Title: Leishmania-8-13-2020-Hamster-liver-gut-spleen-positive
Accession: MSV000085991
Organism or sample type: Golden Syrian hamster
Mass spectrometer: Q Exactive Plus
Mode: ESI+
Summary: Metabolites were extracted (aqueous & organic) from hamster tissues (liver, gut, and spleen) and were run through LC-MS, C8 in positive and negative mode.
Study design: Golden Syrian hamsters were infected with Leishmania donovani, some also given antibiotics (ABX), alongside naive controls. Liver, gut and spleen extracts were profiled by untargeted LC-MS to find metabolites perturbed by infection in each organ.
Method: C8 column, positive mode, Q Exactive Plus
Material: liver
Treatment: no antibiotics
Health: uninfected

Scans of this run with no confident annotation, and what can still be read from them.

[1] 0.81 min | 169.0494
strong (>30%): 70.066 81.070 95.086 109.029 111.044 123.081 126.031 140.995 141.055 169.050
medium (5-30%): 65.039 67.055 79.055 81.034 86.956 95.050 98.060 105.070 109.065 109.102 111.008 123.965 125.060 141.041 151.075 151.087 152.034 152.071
Losses from the precursor: CO to 141.055, CO2 to 125.060, C2H4O2 to 109.029, C2H2O3 to 95.050. Fragments with one fitting formula: 111.044 C6H7O2+, 111.008 C5H3O3+, 109.065 C7H9O+, 109.029 C6H5O2+, 95.050 C6H7O+, 81.070 C6H9+, 81.034 C5H5O+, 79.055 C6H7+, 67.055 C5H7+, 65.039 C5H5+.

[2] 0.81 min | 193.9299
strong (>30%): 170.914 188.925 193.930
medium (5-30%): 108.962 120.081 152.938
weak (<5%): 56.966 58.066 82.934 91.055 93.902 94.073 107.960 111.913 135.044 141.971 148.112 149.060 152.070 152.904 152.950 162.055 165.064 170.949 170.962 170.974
Reads as inorganic or metal-containing ion. Confidence 0.80.

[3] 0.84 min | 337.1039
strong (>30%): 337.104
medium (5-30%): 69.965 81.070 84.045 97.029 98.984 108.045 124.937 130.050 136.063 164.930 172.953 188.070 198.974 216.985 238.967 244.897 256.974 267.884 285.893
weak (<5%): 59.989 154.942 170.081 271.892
Ion formula C18H18NaO5+; adduct and structure open. Another ion of the same compound would help confirm this. Much of the strong signal is not assigned to this ion.

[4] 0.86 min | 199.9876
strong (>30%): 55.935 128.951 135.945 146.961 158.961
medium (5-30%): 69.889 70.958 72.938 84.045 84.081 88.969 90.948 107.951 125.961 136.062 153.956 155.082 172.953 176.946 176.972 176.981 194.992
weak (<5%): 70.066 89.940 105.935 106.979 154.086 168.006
Reads as inorganic or metal-containing ion. Confidence 0.80.

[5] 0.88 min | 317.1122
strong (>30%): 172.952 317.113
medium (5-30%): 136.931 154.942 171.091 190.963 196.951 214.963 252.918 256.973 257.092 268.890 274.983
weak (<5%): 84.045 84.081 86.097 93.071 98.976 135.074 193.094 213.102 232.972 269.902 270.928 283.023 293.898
Losses from the precursor: C2H4O2 to 257.092. Fragments with one fitting formula: 171.091 C11H11N2+, 86.097 C5H12N+, 84.081 C5H10N+, 84.045 C4H6NO+.

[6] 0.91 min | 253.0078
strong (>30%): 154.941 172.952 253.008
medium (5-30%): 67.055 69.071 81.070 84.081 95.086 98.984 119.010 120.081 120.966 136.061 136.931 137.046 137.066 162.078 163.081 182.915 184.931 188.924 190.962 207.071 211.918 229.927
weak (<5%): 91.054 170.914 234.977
Likely formula C5H11O8P ([M+Na]+, ion C5H11NaO8P+). Much of the strong signal is not assigned to this ion.

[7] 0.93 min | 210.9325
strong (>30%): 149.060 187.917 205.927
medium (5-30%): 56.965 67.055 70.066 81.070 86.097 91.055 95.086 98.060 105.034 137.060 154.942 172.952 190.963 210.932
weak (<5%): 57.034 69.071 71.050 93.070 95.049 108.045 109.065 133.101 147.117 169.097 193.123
No annotation.

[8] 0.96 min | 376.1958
strong (>30%): 376.196 [C17H30NO8+ precursor]
medium (5-30%): 60.081 [C3H10N+] 79.055 [C6H7+] 81.071 [C6H9+] 85.029 [C4H5O2+] 86.097 [C5H12N+] 91.055 [C7H7+] 109.065 [C7H9O+] 111.044 [C6H7O2+] 119.050 [C8H7O+] 137.060 [C8H9O2+] 151.075 [C9H11O2+] 155.070 [C8H11O3+] 239.092 281.102 [C14H17O6+ loss of C3H13NO2]
weak (<5%): 70.066 [C4H8N+] 81.034 [C5H5O+] 83.050 [C5H7O+] 84.045 [C4H6NO+] 84.081 [C5H10N+] 95.049 [C6H7O+] 101.060 [C5H9O2+] 136.062 137.050 144.102 [C7H14NO2+] 179.071 [C10H11O3+ loss of C7H19NO5] 197.080 [C10H13O4+ loss of C7H17NO4] 268.254
Best ion formula, uncertain: C17H30NO8+. Confidence 0.54.

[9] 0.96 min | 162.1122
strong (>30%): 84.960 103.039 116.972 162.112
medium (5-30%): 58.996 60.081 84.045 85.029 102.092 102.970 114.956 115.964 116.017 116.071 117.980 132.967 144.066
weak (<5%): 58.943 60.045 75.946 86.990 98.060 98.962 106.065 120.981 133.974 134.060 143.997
Ion formula C7H16NO3+; adduct and structure open.

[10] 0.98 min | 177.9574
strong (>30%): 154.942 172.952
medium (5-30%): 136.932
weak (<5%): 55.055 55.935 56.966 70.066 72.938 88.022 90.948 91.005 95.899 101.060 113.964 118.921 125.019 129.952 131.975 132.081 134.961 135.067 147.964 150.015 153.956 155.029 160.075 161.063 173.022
Reads as inorganic or metal-containing ion. Confidence 0.80.

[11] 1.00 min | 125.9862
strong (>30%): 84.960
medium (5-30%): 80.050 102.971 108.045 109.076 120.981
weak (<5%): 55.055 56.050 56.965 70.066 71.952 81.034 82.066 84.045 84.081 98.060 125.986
Likely calcium adduct ion: CaC3H4NO2+. Confidence 0.65.

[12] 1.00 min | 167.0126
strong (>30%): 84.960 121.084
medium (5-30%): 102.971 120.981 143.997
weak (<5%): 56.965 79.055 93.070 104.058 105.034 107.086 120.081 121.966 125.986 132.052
Reads as inorganic or metal-containing ion. This scan alone may not settle the call. Confidence 0.78.

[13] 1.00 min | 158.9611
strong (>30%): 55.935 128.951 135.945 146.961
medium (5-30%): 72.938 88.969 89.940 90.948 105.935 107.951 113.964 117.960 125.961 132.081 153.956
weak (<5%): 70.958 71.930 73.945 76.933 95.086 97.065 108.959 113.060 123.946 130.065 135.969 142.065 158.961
Reads as inorganic or metal-containing ion. Confidence 0.80.

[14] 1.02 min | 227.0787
strong (>30%): 227.078 [C11H12N2NaO2+ precursor]
medium (5-30%): 55.055 [C4H7+ loss of C7H5N2NaO2] 67.055 [C5H7+ loss of C6H5N2NaO2] 69.070 [C5H9+ loss of C6H3N2NaO2] 70.066 [C4H8N+ loss of C7H4NNaO2] 79.055 [C6H7+ loss of C5H5N2NaO2] 81.070 [C6H9+ loss of C5H3N2NaO2] 83.086 85.065 [C5H9O+ loss of C6H3N2NaO] 86.097 91.055 [C7H7+ loss of C4H5N2NaO2] 93.070 [C7H9+ loss of C4H3N2NaO2] 95.086 [C7H11+ loss of C4HN2NaO2] 96.006 [C2H3NNaO2+ loss of C9H9N] 97.065 [C6H9O+ loss of C5H3N2NaO] 97.102 98.985 109.102 113.964 121.102 131.086 [C10H11+ loss of CHN2NaO2] 163.111 167.106 170.915 182.058 [C10H9NNaO+ loss of CH3NO] 188.925 203.937 210.053 [C11H9NNaO2+ loss of NH3]
Likely formula C11H12N2O2 ([M+Na]+, ion C11H12N2NaO2+). This scan alone may not settle the call. Confidence 0.90.
Ranked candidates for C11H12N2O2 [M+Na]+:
- Tryptophan, NC(Cc1c[nH]c2ccccc12)C(=O)O, p=27%
- not listed, p=73%

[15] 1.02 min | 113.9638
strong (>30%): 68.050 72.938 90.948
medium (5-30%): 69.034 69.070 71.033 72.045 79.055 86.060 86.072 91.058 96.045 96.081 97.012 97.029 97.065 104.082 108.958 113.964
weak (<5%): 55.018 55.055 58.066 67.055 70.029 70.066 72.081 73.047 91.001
Likely iron adduct ion: FeC2H4NO+. Confidence 0.97.

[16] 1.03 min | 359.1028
strong (>30%): 261.126 [C11H21N2O3S+ from *CC(C)(C)C(O)C(=O)NCCC(=O)NCCS]
medium (5-30%): 72.045 [C3H6NO+] 88.022 [C3H6NS+] 99.056 [C4H7N2O+] 114.037 [C5H8NS+] 124.076 [C7H10NO+] 132.048 [C5H10NOS+ from *CCC(=O)NCCS] 142.086 [C7H12NO2+] 159.059 [C6H11N2OS+] 184.097 [C9H14NO3+ loss of C2H10NO4PS] 359.103 [C11H24N2O7PS+ precursor]
weak (<5%): 57.071 61.011 [C2H5S+] 67.055 78.038 84.045 85.065 [C5H9O+] 98.024 98.984 113.060 115.050 123.055 125.070 130.086 141.066 175.053 183.042 243.116
[M+H]+ of C11H23N2O7PS, probably Phosphopantetheine, CC(C)(COP(=O)(O)O)C(O)C(=O)NCCC(=O)NCCS. Likely class: Organic phosphoric acids and derivatives. Confidence 0.80.
Ranked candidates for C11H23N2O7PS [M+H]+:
- Phosphopantetheine, CC(C)(COP(=O)(O)O)C(O)C(=O)NCCC(=O)NCCS, p=80%
- not listed, p=20%

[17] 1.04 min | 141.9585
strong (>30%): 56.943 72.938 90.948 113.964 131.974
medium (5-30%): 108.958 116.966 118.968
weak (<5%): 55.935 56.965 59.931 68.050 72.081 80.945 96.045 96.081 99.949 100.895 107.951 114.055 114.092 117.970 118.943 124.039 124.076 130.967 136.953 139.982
Reads as inorganic or metal-containing ion. Confidence 0.80.

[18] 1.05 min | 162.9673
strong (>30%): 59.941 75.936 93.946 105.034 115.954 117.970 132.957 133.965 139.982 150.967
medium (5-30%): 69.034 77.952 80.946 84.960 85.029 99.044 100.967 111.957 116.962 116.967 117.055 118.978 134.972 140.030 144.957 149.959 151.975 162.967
Reads as inorganic or metal-containing ion. Confidence 0.80.

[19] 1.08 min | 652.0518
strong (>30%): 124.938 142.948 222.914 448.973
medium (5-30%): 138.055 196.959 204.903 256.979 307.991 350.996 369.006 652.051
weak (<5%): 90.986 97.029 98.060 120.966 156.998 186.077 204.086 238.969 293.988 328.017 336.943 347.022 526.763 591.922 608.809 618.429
Reads as inorganic or metal-containing ion. Confidence 0.80.
